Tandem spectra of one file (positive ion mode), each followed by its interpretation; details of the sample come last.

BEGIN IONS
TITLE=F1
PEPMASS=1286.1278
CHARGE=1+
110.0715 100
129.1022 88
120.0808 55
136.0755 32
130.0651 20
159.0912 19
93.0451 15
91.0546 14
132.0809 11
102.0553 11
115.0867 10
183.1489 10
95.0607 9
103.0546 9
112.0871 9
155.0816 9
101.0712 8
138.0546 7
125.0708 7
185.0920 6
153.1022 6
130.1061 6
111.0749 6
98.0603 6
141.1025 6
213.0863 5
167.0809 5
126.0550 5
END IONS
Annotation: Fragments with one fitting formula: 159.0912 C10H11N2+, 132.0809 C9H10N+, 130.0651 C9H8N+, 120.0808 C8H10N+, 115.0867 C5H11N2O+, 103.0546 C8H7+, 102.0553 C4H8NO2+, 101.0712 C4H9N2O+, 95.0607 C5H7N2+, 93.0451 C5H5N2+, 91.0546 C7H7+. Often a marker: 159.0912 (tryptophan immonium), 130.0651 (indole methylene), 120.0808 (phenylalanine immonium); isomers are possible. Formula: undetermined. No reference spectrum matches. tR 6.0 min.

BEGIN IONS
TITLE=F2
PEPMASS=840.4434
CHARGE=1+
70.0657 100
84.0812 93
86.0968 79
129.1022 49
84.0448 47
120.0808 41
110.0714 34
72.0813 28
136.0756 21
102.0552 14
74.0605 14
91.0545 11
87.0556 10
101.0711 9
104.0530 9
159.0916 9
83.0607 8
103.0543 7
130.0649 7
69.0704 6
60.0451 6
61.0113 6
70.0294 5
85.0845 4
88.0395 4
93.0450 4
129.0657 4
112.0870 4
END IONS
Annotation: Fragments with one fitting formula: 159.0916 C10H11N2+, 130.0649 C9H8N+, 120.0808 C8H10N+, 103.0543 C8H7+, 102.0552 C4H8NO2+, 101.0711 C4H9N2O+, 91.0545 C7H7+, 87.0556 C3H7N2O+, 86.0968 C5H12N+, 84.0812 C5H10N+, 84.0448 C4H6NO+, 83.0607 C4H7N2+, 74.0605 C3H8NO+, 72.0813 C4H10N+, 70.0657 C4H8N+, 70.0294 C3H4NO+, 69.0704 C5H9+, 60.0451 C2H6NO+. Often a marker: 120.0808 (phenylalanine immonium), 84.0812 (lysine or pipecolate immonium), 84.0448 (glutamate or glutamine fragment); isomers are possible. Formula: undetermined. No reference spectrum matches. tR 5.9 min.

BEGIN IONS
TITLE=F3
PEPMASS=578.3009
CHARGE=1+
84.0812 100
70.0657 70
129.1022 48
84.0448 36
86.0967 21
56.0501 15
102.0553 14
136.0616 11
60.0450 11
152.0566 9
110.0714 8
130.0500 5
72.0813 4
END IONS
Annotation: Fragments with one fitting formula: 102.0553 C4H8NO2+, 86.0967 C5H12N+, 84.0812 C5H10N+, 84.0448 C4H6NO+, 70.0657 C4H8N+, 60.0450 C2H6NO+, 56.0501 C3H6N+. Often a marker: 86.0967 (leucine or isoleucine immonium), 84.0812 (lysine or pipecolate immonium), 84.0448 (glutamate or glutamine fragment); isomers are possible. Formula: undetermined. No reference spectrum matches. tR 6.2 min.

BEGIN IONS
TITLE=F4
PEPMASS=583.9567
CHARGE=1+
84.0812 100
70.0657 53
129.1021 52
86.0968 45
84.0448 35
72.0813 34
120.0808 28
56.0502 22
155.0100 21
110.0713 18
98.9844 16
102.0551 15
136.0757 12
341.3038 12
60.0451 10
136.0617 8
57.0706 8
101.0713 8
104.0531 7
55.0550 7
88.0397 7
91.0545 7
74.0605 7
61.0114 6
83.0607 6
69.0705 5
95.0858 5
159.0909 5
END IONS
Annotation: Fragments with one fitting formula: 120.0808 C8H10N+, 102.0551 C4H8NO2+, 101.0713 C4H9N2O+, 95.0858 C7H11+, 91.0545 C7H7+, 88.0397 C3H6NO2+, 86.0968 C5H12N+, 84.0812 C5H10N+, 84.0448 C4H6NO+, 83.0607 C4H7N2+, 74.0605 C3H8NO+, 72.0813 C4H10N+, 70.0657 C4H8N+, 69.0705 C5H9+, 60.0451 C2H6NO+, 57.0706 C4H9+, 56.0502 C3H6N+, 55.0550 C4H7+. Often a marker: 120.0808 (phenylalanine immonium), 86.0968 (leucine or isoleucine immonium), 84.0812 (lysine or pipecolate immonium); isomers are possible. Formula: undetermined. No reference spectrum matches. tR 5.9 min.

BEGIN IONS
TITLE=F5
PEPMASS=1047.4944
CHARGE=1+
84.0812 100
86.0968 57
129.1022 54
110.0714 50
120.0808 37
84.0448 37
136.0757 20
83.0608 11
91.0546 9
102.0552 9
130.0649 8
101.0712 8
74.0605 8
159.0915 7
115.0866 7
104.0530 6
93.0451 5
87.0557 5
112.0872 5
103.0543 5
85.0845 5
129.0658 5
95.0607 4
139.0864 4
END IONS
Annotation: Fragments with one fitting formula: 159.0915 C10H11N2+, 130.0649 C9H8N+, 120.0808 C8H10N+, 115.0866 C5H11N2O+, 103.0543 C8H7+, 102.0552 C4H8NO2+, 101.0712 C4H9N2O+, 93.0451 C5H5N2+, 91.0546 C7H7+, 87.0557 C3H7N2O+, 86.0968 C5H12N+, 84.0812 C5H10N+, 84.0448 C4H6NO+, 83.0608 C4H7N2+, 74.0605 C3H8NO+. Often a marker: 120.0808 (phenylalanine immonium), 86.0968 (leucine or isoleucine immonium), 84.0812 (lysine or pipecolate immonium); isomers are possible. Formula: undetermined. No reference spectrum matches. tR 6.1 min.

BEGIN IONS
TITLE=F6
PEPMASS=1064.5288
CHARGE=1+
84.0812 100 C5H10N+
110.0714 72 C5H8N3+
86.0968 71 C5H12N+
129.1022 57 C6H13N2O+
84.0448 42 C4H6NO+
120.0808 33 C8H10N+
136.0757 19 C8H10NO+
83.0608 16 C4H7N2+
159.0915 10 C10H11N2+
101.0712 10 C4H9N2O+
104.0530 9
93.0451 9 C5H5N2+
74.0605 8 C3H8NO+
102.0552 8 C4H8NO2+
130.0649 7 C9H8N+
91.0545 7 C7H7+
115.0867 6 C5H11N2O+
112.0871 6 C5H10N3+
103.0543 6 C8H7+
155.0813 5 C7H11N2O2+
85.0844 5
127.0866 5 C6H11N2O+
129.0658 5 C5H9N2O2+
87.0556 5 C3H7N2O+
143.1177 5 C7H15N2O+
132.0807 5 C9H10N+
138.0549 5 C7H8NO2+
169.1335 5 C9H17N2O+
END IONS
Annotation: Best ion formula, uncertain: C53H70N13O11+. Estimated probability 0.56. tR 5.9 min.

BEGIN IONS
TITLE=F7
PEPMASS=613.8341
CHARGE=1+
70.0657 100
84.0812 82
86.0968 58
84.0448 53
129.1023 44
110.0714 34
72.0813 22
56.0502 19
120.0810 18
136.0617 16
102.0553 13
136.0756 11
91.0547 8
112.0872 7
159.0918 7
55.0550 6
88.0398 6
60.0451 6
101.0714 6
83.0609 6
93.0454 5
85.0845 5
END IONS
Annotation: Fragments with one fitting formula: 159.0918 C10H11N2+, 120.0810 C8H10N+, 102.0553 C4H8NO2+, 101.0714 C4H9N2O+, 91.0547 C7H7+, 88.0398 C3H6NO2+, 86.0968 C5H12N+, 84.0812 C5H10N+, 84.0448 C4H6NO+, 83.0609 C4H7N2+, 72.0813 C4H10N+, 70.0657 C4H8N+, 60.0451 C2H6NO+, 56.0502 C3H6N+, 55.0550 C4H7+. Often a marker: 120.0810 (phenylalanine immonium), 86.0968 (leucine or isoleucine immonium), 84.0812 (lysine or pipecolate immonium); isomers are possible. Formula: undetermined. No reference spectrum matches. tR 6.0 min.

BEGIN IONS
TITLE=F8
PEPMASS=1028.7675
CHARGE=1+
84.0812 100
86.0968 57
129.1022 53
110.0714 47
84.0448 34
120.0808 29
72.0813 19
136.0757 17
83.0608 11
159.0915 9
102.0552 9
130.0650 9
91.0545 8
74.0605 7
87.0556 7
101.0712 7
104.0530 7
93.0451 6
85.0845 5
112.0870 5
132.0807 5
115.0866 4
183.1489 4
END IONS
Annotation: Fragments with one fitting formula: 159.0915 C10H11N2+, 130.0650 C9H8N+, 120.0808 C8H10N+, 102.0552 C4H8NO2+, 101.0712 C4H9N2O+, 93.0451 C5H5N2+, 91.0545 C7H7+, 87.0556 C3H7N2O+, 86.0968 C5H12N+, 84.0812 C5H10N+, 84.0448 C4H6NO+, 83.0608 C4H7N2+, 74.0605 C3H8NO+, 72.0813 C4H10N+. Often a marker: 120.0808 (phenylalanine immonium), 86.0968 (leucine or isoleucine immonium), 84.0812 (lysine or pipecolate immonium); isomers are possible. Formula: undetermined. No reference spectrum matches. tR 6.0 min.

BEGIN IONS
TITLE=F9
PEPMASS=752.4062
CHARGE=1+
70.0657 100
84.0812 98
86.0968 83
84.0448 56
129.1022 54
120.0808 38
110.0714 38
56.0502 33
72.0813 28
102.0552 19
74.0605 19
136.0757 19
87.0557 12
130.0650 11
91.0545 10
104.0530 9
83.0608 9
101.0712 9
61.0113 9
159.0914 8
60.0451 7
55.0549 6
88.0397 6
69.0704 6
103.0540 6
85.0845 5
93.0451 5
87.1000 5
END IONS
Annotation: Fragments with one fitting formula: 159.0914 C10H11N2+, 130.0650 C9H8N+, 120.0808 C8H10N+, 103.0540 C8H7+, 102.0552 C4H8NO2+, 101.0712 C4H9N2O+, 91.0545 C7H7+, 88.0397 C3H6NO2+, 87.0557 C3H7N2O+, 86.0968 C5H12N+, 84.0812 C5H10N+, 84.0448 C4H6NO+, 83.0608 C4H7N2+, 74.0605 C3H8NO+, 72.0813 C4H10N+, 70.0657 C4H8N+, 69.0704 C5H9+, 60.0451 C2H6NO+, 56.0502 C3H6N+, 55.0549 C4H7+. Often a marker: 120.0808 (phenylalanine immonium), 86.0968 (leucine or isoleucine immonium), 84.0812 (lysine or pipecolate immonium); isomers are possible. Formula: undetermined. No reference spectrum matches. tR 6.1 min.

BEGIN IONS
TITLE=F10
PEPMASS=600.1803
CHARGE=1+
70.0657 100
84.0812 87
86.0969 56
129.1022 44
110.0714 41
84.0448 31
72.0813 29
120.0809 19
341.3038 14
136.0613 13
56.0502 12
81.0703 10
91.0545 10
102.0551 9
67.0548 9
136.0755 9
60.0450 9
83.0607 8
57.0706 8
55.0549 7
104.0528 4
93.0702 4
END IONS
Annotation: Fragments with one fitting formula: 120.0809 C8H10N+, 102.0551 C4H8NO2+, 91.0545 C7H7+, 86.0969 C5H12N+, 84.0812 C5H10N+, 84.0448 C4H6NO+, 83.0607 C4H7N2+, 81.0703 C6H9+, 72.0813 C4H10N+, 70.0657 C4H8N+, 67.0548 C5H7+, 60.0450 C2H6NO+, 57.0706 C4H9+, 56.0502 C3H6N+, 55.0549 C4H7+. Often a marker: 120.0809 (phenylalanine immonium), 86.0969 (leucine or isoleucine immonium), 84.0812 (lysine or pipecolate immonium); isomers are possible. Formula: undetermined. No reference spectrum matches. tR 6.0 min.

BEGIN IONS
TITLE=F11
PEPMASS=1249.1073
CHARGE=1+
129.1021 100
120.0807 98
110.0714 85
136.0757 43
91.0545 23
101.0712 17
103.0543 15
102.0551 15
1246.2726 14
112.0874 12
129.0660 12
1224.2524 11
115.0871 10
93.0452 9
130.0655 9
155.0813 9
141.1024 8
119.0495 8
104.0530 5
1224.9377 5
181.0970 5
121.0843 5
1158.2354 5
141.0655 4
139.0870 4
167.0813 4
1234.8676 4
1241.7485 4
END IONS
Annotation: Fragments with one fitting formula: 130.0655 C9H8N+, 129.0660 C5H9N2O2+, 120.0807 C8H10N+, 115.0871 C5H11N2O+, 103.0543 C8H7+, 102.0551 C4H8NO2+, 101.0712 C4H9N2O+, 91.0545 C7H7+. Often a marker: 120.0807 (phenylalanine immonium), 91.0545 (benzyl or tropylium); isomers are possible. Formula: undetermined. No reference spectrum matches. tR 6.2 min.

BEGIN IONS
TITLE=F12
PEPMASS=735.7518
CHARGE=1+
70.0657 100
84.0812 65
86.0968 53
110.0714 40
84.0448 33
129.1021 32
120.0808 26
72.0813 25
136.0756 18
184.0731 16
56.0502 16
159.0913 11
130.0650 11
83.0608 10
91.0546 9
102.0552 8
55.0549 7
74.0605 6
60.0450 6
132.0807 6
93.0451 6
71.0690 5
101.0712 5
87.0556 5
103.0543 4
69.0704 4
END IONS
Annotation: Fragments with one fitting formula: 159.0913 C10H11N2+, 132.0807 C9H10N+, 130.0650 C9H8N+, 120.0808 C8H10N+, 102.0552 C4H8NO2+, 101.0712 C4H9N2O+, 93.0451 C5H5N2+, 91.0546 C7H7+, 87.0556 C3H7N2O+, 86.0968 C5H12N+, 84.0812 C5H10N+, 84.0448 C4H6NO+, 83.0608 C4H7N2+, 74.0605 C3H8NO+, 72.0813 C4H10N+, 70.0657 C4H8N+, 60.0450 C2H6NO+, 56.0502 C3H6N+, 55.0549 C4H7+. Often a marker: 120.0808 (phenylalanine immonium), 84.0812 (lysine or pipecolate immonium), 84.0448 (glutamate or glutamine fragment); isomers are possible. Formula: undetermined. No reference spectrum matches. tR 6.0 min.

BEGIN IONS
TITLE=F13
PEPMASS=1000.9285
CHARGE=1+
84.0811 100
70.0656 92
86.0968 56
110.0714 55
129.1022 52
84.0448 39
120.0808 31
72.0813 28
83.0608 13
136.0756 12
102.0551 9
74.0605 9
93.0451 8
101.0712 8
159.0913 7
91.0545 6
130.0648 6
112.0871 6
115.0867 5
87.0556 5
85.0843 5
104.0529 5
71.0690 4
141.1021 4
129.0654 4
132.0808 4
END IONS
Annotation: Fragments with one fitting formula: 159.0913 C10H11N2+, 130.0648 C9H8N+, 120.0808 C8H10N+, 115.0867 C5H11N2O+, 102.0551 C4H8NO2+, 101.0712 C4H9N2O+, 93.0451 C5H5N2+, 91.0545 C7H7+, 87.0556 C3H7N2O+, 86.0968 C5H12N+, 84.0811 C5H10N+, 84.0448 C4H6NO+, 83.0608 C4H7N2+, 74.0605 C3H8NO+, 72.0813 C4H10N+, 70.0656 C4H8N+. Often a marker: 120.0808 (phenylalanine immonium), 86.0968 (leucine or isoleucine immonium), 84.0811 (lysine or pipecolate immonium); isomers are possible. Formula: undetermined. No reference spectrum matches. tR 6.1 min.

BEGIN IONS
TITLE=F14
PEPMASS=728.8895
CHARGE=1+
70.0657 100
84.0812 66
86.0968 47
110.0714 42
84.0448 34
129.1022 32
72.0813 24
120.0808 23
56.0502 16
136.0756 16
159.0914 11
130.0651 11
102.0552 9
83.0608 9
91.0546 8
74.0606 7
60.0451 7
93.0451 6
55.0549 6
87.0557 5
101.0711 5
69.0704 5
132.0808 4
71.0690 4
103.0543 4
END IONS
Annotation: Fragments with one fitting formula: 159.0914 C10H11N2+, 130.0651 C9H8N+, 120.0808 C8H10N+, 102.0552 C4H8NO2+, 93.0451 C5H5N2+, 91.0546 C7H7+, 87.0557 C3H7N2O+, 86.0968 C5H12N+, 84.0812 C5H10N+, 84.0448 C4H6NO+, 83.0608 C4H7N2+, 74.0606 C3H8NO+, 72.0813 C4H10N+, 70.0657 C4H8N+, 60.0451 C2H6NO+, 56.0502 C3H6N+, 55.0549 C4H7+. Often a marker: 120.0808 (phenylalanine immonium), 86.0968 (leucine or isoleucine immonium), 84.0812 (lysine or pipecolate immonium); isomers are possible. Formula: undetermined. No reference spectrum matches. tR 6.0 min.

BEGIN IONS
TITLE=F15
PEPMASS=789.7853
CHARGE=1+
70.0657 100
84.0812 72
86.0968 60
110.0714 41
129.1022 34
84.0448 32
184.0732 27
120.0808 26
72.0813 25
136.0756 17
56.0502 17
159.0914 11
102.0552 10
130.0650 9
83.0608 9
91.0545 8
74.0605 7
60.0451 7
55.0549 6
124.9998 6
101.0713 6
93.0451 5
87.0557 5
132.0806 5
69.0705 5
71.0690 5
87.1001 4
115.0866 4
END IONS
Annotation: Fragments with one fitting formula: 159.0914 C10H11N2+, 130.0650 C9H8N+, 120.0808 C8H10N+, 102.0552 C4H8NO2+, 101.0713 C4H9N2O+, 93.0451 C5H5N2+, 91.0545 C7H7+, 86.0968 C5H12N+, 84.0812 C5H10N+, 84.0448 C4H6NO+, 83.0608 C4H7N2+, 74.0605 C3H8NO+, 72.0813 C4H10N+, 70.0657 C4H8N+, 60.0451 C2H6NO+, 56.0502 C3H6N+, 55.0549 C4H7+. Often a marker: 120.0808 (phenylalanine immonium), 84.0812 (lysine or pipecolate immonium), 84.0448 (glutamate or glutamine fragment); isomers are possible. Formula: undetermined. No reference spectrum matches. tR 6.0 min.

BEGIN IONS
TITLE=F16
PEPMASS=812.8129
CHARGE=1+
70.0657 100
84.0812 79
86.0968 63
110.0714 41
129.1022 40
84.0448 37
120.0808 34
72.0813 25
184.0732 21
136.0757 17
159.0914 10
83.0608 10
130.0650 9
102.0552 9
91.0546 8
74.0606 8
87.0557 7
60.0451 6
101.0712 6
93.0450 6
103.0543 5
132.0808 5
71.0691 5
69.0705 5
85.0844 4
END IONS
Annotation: Fragments with one fitting formula: 159.0914 C10H11N2+, 130.0650 C9H8N+, 120.0808 C8H10N+, 103.0543 C8H7+, 102.0552 C4H8NO2+, 101.0712 C4H9N2O+, 93.0450 C5H5N2+, 91.0546 C7H7+, 87.0557 C3H7N2O+, 86.0968 C5H12N+, 84.0812 C5H10N+, 84.0448 C4H6NO+, 83.0608 C4H7N2+, 74.0606 C3H8NO+, 72.0813 C4H10N+, 70.0657 C4H8N+, 60.0451 C2H6NO+. Often a marker: 120.0808 (phenylalanine immonium), 84.0812 (lysine or pipecolate immonium), 84.0448 (glutamate or glutamine fragment); isomers are possible. Formula: undetermined. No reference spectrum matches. tR 6.0 min.

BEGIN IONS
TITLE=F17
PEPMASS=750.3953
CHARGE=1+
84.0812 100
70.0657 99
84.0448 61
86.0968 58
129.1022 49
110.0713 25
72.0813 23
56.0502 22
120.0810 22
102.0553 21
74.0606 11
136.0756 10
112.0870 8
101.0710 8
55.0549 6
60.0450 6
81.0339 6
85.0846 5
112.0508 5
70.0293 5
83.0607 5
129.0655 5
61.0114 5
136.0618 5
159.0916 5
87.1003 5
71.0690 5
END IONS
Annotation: Fragments with one fitting formula: 129.0655 C5H9N2O2+, 120.0810 C8H10N+, 102.0553 C4H8NO2+, 101.0710 C4H9N2O+, 86.0968 C5H12N+, 84.0812 C5H10N+, 84.0448 C4H6NO+, 83.0607 C4H7N2+, 81.0339 C5H5O+, 74.0606 C3H8NO+, 72.0813 C4H10N+, 70.0657 C4H8N+, 70.0293 C3H4NO+, 60.0450 C2H6NO+, 56.0502 C3H6N+, 55.0549 C4H7+. Often a marker: 120.0810 (phenylalanine immonium), 86.0968 (leucine or isoleucine immonium), 84.0812 (lysine or pipecolate immonium); isomers are possible. Formula: undetermined. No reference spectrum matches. tR 6.2 min.

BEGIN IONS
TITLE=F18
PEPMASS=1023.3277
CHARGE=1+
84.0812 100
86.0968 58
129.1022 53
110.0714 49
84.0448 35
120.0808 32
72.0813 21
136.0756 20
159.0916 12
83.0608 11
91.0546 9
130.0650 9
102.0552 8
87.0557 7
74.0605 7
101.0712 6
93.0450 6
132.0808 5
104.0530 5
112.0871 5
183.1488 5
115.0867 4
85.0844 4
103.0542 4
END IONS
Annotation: Fragments with one fitting formula: 159.0916 C10H11N2+, 132.0808 C9H10N+, 130.0650 C9H8N+, 120.0808 C8H10N+, 102.0552 C4H8NO2+, 101.0712 C4H9N2O+, 93.0450 C5H5N2+, 91.0546 C7H7+, 87.0557 C3H7N2O+, 86.0968 C5H12N+, 84.0812 C5H10N+, 84.0448 C4H6NO+, 83.0608 C4H7N2+, 74.0605 C3H8NO+, 72.0813 C4H10N+. Often a marker: 120.0808 (phenylalanine immonium), 86.0968 (leucine or isoleucine immonium), 84.0812 (lysine or pipecolate immonium); isomers are possible. Formula: undetermined. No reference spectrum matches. tR 6.0 min.

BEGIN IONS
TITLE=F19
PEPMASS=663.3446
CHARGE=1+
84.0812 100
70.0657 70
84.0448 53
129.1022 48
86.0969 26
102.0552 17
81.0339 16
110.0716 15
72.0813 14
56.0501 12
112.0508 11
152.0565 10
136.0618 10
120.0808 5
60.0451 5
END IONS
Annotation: Fragments with one fitting formula: 120.0808 C8H10N+, 102.0552 C4H8NO2+, 86.0969 C5H12N+, 84.0812 C5H10N+, 84.0448 C4H6NO+, 81.0339 C5H5O+, 72.0813 C4H10N+, 70.0657 C4H8N+, 60.0451 C2H6NO+, 56.0501 C3H6N+. Often a marker: 86.0969 (leucine or isoleucine immonium), 84.0812 (lysine or pipecolate immonium), 84.0448 (glutamate or glutamine fragment); isomers are possible. Formula: undetermined. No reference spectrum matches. tR 6.3 min.

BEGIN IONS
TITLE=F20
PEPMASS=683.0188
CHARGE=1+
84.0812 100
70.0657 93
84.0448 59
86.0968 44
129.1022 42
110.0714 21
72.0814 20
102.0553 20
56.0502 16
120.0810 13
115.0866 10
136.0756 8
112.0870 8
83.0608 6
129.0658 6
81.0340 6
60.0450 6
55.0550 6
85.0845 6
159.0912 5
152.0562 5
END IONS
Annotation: Fragments with one fitting formula: 129.0658 C5H9N2O2+, 120.0810 C8H10N+, 115.0866 C5H11N2O+, 102.0553 C4H8NO2+, 86.0968 C5H12N+, 84.0812 C5H10N+, 84.0448 C4H6NO+, 83.0608 C4H7N2+, 81.0340 C5H5O+, 72.0814 C4H10N+, 70.0657 C4H8N+, 60.0450 C2H6NO+, 56.0502 C3H6N+, 55.0550 C4H7+. Often a marker: 86.0968 (leucine or isoleucine immonium), 84.0812 (lysine or pipecolate immonium), 84.0448 (glutamate or glutamine fragment); isomers are possible. Formula: undetermined. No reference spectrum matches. tR 6.2 min.

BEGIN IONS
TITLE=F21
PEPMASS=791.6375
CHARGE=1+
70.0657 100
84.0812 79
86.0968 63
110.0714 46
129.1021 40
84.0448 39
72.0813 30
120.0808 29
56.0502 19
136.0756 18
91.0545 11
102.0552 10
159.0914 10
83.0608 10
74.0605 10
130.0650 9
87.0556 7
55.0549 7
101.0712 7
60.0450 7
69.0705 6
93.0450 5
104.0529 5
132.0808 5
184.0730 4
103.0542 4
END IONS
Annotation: Fragments with one fitting formula: 159.0914 C10H11N2+, 130.0650 C9H8N+, 120.0808 C8H10N+, 102.0552 C4H8NO2+, 101.0712 C4H9N2O+, 93.0450 C5H5N2+, 91.0545 C7H7+, 87.0556 C3H7N2O+, 86.0968 C5H12N+, 84.0812 C5H10N+, 84.0448 C4H6NO+, 83.0608 C4H7N2+, 74.0605 C3H8NO+, 72.0813 C4H10N+, 70.0657 C4H8N+, 69.0705 C5H9+, 60.0450 C2H6NO+, 56.0502 C3H6N+, 55.0549 C4H7+. Often a marker: 120.0808 (phenylalanine immonium), 84.0812 (lysine or pipecolate immonium), 84.0448 (glutamate or glutamine fragment); isomers are possible. Formula: undetermined. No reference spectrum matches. tR 5.9 min.

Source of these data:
Organism or sample type: Mus musculus
Acquired on: Q Exactive Plus
This injection: time: 17 days after infection; material: liver; strain: C3H/HeJ; health: acute Chagas disease; method: C8 column, positive mode, Q Exactive Plus; treatment: infected, vehicle (water)
Data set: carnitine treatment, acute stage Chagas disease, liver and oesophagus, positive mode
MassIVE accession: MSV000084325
